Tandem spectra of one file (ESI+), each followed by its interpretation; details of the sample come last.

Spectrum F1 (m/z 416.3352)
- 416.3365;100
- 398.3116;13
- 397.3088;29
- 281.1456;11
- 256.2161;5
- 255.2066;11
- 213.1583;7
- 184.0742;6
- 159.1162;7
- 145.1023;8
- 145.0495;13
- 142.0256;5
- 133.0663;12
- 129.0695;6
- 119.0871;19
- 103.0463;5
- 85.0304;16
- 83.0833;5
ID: Ion formula probably C23H46NO5+. A better scan would help confirm this. RT 478 s.

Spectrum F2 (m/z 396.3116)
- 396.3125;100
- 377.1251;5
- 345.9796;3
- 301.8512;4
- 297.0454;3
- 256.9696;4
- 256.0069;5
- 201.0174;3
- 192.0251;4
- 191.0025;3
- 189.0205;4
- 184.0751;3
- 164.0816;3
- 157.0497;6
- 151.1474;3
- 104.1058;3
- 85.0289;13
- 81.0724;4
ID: Ion formula probably C23H42NO4+. RT 471 s.

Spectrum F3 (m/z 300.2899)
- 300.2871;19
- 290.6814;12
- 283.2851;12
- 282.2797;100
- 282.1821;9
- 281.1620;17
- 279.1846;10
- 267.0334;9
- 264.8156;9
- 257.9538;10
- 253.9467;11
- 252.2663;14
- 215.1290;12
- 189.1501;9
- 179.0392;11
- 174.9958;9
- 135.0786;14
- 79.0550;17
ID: The ion is C18H38NO2+. RT 476 s.

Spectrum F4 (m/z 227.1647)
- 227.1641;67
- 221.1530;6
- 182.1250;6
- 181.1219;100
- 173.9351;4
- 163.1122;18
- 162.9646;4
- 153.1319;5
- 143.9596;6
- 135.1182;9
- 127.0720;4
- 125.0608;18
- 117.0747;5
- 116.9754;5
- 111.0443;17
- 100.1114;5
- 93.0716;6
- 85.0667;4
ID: Ion formula probably C13H23O3+. This spectrum alone may not be enough to confirm it. RT 490 s.
Annotated peaks: 111.0443 = C6H7O2+ | 163.1122 = C11H15O+ | 181.1219 = C11H17O2+ | 227.1641 = C13H23O3+ precursor

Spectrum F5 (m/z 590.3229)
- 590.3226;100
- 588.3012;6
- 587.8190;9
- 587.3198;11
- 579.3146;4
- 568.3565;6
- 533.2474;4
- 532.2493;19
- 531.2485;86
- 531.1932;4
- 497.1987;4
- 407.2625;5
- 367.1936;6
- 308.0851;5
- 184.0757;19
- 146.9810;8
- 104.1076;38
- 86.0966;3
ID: A weak lead: LPC 22:6, C30H50NO7P, [M+Na]+. RT 496 s.
Annotated peaks: 86.0966 = C5H12N+ | 104.1076 = C5H14NO+ | 146.9810 = C2H5NaO4P+ | 184.0757 = C12H10NO+ | 531.2485 = C27H41NaO7P+ | 590.3226 = C30H50NNaO7P+ precursor

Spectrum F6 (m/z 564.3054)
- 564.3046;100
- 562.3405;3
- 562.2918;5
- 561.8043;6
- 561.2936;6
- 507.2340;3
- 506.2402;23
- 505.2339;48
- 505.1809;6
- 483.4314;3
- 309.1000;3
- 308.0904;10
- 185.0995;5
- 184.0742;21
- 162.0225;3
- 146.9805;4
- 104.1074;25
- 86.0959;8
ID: Likely the lipid LPC 20:5 (C28H48NO7P, [M+Na]+). RT 472 s.
Annotated peaks: 86.0959 = C5H12N+ | 104.1074 = C5H14NO+ | 505.2339 = C25H39NaO7P+ | 564.3046 = C28H48NNaO7P+ precursor

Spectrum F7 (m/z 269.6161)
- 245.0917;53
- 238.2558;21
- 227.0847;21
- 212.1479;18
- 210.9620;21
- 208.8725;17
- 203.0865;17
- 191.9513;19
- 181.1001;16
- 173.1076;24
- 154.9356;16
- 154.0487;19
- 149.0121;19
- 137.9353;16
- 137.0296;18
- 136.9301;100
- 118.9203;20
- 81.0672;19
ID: Not annotated. RT 470 s.

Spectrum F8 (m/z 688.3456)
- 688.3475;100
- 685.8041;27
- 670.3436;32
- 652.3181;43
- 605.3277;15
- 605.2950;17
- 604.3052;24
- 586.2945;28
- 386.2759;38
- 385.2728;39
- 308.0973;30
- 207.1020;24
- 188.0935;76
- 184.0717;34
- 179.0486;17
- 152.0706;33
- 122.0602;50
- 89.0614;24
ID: Low-mass fragments fit 152.0706 C8H10NO2+, 122.0602 C7H8NO+. RT 482 s.

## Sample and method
Organism or sample type: Mus musculus
Mass spectrometer: Bruker impact HD (Q-TOF)
Study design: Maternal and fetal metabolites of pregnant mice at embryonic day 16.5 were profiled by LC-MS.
Time: embryonic day 16.5
Project: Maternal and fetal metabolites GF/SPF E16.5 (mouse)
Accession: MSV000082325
